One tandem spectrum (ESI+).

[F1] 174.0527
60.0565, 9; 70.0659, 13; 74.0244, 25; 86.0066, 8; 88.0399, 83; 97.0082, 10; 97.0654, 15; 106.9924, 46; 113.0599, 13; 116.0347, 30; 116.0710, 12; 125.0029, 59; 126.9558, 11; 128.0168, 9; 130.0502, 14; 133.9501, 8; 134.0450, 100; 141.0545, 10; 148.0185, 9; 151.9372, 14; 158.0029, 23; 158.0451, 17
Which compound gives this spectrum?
Composition C8H9NNaO2+; not identified further. Another ion of the same compound would help confirm this. Much of the strong signal is not assigned to this ion. It comes off at 0.8 min.

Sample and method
Organism or sample type: Homo sapiens
Instrument: Q Exactive
Study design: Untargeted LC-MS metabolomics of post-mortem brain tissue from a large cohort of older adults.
Material: brain tissue
Project: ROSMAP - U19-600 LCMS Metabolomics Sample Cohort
